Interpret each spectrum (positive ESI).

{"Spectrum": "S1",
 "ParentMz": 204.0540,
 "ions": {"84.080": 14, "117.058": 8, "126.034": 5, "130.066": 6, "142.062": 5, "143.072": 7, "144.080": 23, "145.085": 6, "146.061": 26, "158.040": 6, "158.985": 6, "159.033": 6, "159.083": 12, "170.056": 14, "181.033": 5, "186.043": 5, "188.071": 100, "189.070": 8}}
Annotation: Reads as calcium adduct ion (CaC6H14NO4+). Estimated probability 0.66. Elutes at 1.0 min.

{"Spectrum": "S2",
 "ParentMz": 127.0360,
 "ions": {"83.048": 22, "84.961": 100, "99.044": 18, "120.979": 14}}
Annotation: Reads as inorganic or metal-containing ion. This scan alone may not settle the call. Estimated probability 0.73. Elutes at 1.8 min.

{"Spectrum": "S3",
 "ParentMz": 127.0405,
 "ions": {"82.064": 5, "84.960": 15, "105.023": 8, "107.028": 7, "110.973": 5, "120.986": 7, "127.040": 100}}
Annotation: Tentative composition C6H7O3+. This scan alone may not settle the call. Elutes at 2.1 min.

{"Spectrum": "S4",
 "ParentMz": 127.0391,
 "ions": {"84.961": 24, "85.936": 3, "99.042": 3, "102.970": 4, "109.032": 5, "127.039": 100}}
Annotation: Tentative composition C6H7O3+. This scan alone may not settle the call. Elutes at 0.6 min.

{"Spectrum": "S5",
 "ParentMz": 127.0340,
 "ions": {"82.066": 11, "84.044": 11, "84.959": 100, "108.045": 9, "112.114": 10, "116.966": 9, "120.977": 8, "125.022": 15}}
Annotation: Reads as inorganic or metal-containing ion. This scan alone may not settle the call. Estimated probability 0.51. Elutes at 2.0 min.

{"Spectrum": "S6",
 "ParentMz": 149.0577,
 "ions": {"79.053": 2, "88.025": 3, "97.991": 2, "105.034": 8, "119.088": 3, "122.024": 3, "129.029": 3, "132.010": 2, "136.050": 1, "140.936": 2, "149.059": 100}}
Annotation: Tentative composition C7H10NaO2+. This scan alone may not settle the call. Elutes at 1.7 min.

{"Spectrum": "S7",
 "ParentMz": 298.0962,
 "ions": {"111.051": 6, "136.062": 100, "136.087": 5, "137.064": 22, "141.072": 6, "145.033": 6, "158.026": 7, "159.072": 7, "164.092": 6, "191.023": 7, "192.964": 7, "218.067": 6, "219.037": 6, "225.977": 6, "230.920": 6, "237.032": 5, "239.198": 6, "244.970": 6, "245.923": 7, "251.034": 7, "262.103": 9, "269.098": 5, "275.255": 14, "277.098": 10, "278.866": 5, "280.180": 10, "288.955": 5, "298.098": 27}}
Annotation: [M+H]+ of C11H15N5O3S; best candidate, uncertain: 5'-methylthioadenosine, CSCC1OC(n2cnc3c(N)ncnc32)C(O)C1O. This scan alone may not settle the call. Estimated probability 0.51. Elutes at 1.0 min.
Assigned peaks: 136.062 = C5H6N5+; 136.087 = C7H10N3+; 145.033 = C6H9O2S+; 218.067 = C9H8N5O2+ loss of C2H8OS; 237.032 = C10H9N2O3S+ loss of CH7N3; 298.098 = C11H16N5O3S+ (precursor)
Ranked candidates for C11H15N5O3S [M+H]+: 5'-methylthioadenosine, CSCC1OC(n2cnc3c(N)ncnc32)C(O)C1O (51%); CSC1C(O)C(CO)OC1n1cnc2c(N)ncnc21 (8%); none of these (41%)

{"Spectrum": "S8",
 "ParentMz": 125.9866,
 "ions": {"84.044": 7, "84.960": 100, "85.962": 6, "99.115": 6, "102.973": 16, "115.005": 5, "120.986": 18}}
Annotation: Reads as calcium adduct ion (CaC3H4NO2+). Estimated probability 0.65. Elutes at 1.9 min.

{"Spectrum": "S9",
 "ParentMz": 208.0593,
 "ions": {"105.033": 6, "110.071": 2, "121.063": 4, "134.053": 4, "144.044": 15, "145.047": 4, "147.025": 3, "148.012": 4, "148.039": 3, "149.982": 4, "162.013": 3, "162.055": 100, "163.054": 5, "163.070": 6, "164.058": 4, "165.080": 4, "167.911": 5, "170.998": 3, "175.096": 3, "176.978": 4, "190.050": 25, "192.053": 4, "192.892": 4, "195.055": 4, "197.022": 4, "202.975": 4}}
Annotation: Likely formula C10H9NO4 ([M+H]+, ion C10H10NO4+). This scan alone may not settle the call. Estimated probability 0.88. Elutes at 0.6 min.
Assigned peaks: 105.033 = C7H5O+; 144.044 = C9H6NO+ loss of CH2O2 + H2O; 162.055 = C9H8NO2+ loss of CH2O2; 190.050 = C10H8NO3+ loss of H2O
Ranked candidates for C10H9NO4 [M+H]+: 2-(6-hydroxy-2-oxo-1,3-dihydroindol-3-yl)acetic acid, O=C(O)CC1C(=O)Nc2cc(O)ccc21 (6%); 2-(7-hydroxy-2-oxo-1,3-dihydroindol-3-yl)acetic acid, O=C(O)CC1C(=O)Nc2c(O)cccc21 (6%); 2-(5-hydroxy-2-oxo-1,3-dihydroindol-3-yl)acetic acid, O=C(O)CC1C(=O)Nc2ccc(O)cc21 (in silico) (4%); none of these (84%)

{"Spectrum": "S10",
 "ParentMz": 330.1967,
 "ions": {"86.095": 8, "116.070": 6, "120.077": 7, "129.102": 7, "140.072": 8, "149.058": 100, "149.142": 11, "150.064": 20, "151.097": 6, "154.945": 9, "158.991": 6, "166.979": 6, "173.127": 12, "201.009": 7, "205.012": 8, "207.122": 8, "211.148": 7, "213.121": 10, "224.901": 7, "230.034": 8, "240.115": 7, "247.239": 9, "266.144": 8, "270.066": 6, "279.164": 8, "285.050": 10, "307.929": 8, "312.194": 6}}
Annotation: Low-mass fragments fit 149.142 C5H17N4O+, 116.070 C5H10NO2+, 86.095 C5H12N+. Elutes at 2.0 min.

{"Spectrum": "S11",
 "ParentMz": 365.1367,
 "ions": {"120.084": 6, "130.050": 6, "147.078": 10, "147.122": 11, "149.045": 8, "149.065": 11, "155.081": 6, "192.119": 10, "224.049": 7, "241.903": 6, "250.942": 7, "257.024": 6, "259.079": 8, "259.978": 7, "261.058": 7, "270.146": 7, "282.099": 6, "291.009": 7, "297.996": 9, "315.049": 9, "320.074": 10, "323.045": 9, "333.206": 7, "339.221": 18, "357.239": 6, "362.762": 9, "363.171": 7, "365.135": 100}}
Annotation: Tentative composition C20H22NaO5+. This ion alone may not settle the call. Elutes at 0.6 min.

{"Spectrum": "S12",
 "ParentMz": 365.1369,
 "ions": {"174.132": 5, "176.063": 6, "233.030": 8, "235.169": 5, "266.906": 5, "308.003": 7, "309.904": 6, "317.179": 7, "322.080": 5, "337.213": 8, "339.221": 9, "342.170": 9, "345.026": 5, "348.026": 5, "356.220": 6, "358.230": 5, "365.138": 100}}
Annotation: Composition C20H22NaO5+; not identified further. This ion alone may not settle the call. Elutes at 1.6 min.

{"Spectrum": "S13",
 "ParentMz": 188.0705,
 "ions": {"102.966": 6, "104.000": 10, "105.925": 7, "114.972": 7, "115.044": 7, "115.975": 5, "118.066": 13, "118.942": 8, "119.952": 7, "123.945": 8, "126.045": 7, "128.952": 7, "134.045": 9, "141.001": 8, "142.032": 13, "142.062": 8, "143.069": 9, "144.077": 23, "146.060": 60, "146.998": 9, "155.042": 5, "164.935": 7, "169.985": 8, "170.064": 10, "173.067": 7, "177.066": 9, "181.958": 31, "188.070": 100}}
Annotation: Composition C11H10NO2+; not identified further. Elutes at 1.0 min.

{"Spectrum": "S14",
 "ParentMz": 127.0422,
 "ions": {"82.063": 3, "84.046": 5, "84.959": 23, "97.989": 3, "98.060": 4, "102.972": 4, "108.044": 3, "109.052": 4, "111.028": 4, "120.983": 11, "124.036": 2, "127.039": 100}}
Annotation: Reads as inorganic or metal-containing ion. Estimated probability 0.80. Elutes at 1.2 min.

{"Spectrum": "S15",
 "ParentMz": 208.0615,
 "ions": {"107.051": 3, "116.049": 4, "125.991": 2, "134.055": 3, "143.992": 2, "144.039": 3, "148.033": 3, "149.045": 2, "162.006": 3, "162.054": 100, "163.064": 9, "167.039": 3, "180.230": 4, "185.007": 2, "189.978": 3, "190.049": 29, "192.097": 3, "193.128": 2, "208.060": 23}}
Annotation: Likely formula C10H9NO4 ([M+H]+, ion C10H10NO4+). This scan alone may not settle the call. Estimated probability 0.92. Elutes at 1.5 min.
Assigned peaks: 162.054 = C9H8NO2+ loss of CH2O2; 190.049 = C10H8NO3+ loss of H2O; 208.060 = C10H10NO4+ (precursor)
Ranked candidates for C10H9NO4 [M+H]+: 2-(6-hydroxy-2-oxo-1,3-dihydroindol-3-yl)acetic acid, O=C(O)CC1C(=O)Nc2cc(O)ccc21 (15%); 2-(5-hydroxy-2-oxo-1,3-dihydroindol-3-yl)acetic acid, O=C(O)CC1C(=O)Nc2ccc(O)cc21 (in silico) (6%); none of these (79%)

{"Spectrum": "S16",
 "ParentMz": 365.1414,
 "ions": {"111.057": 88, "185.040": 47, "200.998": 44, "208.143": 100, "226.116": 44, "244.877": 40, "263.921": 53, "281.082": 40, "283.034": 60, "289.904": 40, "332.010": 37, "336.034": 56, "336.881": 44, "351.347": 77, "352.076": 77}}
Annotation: Tentative composition C20H22NaO5+. This ion alone may not settle the call. Elutes at 1.6 min.

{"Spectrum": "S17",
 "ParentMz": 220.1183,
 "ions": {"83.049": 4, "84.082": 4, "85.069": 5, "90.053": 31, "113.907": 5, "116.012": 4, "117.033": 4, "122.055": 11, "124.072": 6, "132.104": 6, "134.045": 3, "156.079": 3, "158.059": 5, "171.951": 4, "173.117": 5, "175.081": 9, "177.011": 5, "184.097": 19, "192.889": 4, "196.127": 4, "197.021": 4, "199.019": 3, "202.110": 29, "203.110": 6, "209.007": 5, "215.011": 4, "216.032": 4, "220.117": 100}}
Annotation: Composition C9H18NO5+; not identified further. Elutes at 0.6 min.

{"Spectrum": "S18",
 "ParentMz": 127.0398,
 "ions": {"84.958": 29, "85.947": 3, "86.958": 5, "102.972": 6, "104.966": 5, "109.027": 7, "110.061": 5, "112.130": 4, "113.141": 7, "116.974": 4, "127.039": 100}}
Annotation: Tentative composition C6H7O3+. Elutes at 1.3 min.

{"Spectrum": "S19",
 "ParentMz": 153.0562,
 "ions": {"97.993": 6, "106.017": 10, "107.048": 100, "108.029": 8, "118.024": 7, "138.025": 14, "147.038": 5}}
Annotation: Composition C8H9O3+; not identified further. This scan alone may not settle the call. Estimated probability 0.98. Elutes at 1.4 min.
Assigned peaks: 107.048 = C7H7O+ loss of CH2O2
Ranked candidates for C8H8O3 [M+H]+: 4-hydroxyphenylacetic acid, O=C(O)Cc1ccc(O)cc1 (5%); Phenoxyacetic acid, O=C(O)COc1ccccc1 (4%); 3-Hydroxyphenylacetic acid, O=C(O)Cc1cccc(O)c1 (3%); none of these (88%)

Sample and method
Sample origin: Homo sapiens
Mass spectrometer: impact
Study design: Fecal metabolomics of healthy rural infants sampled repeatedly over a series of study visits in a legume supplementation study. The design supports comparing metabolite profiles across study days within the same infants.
Time: day 18
Material: feces
Method: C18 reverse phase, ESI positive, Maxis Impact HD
Extract: ethanol-water (9:1)
Clinical group: healthy
Study: Malawi Legume Study
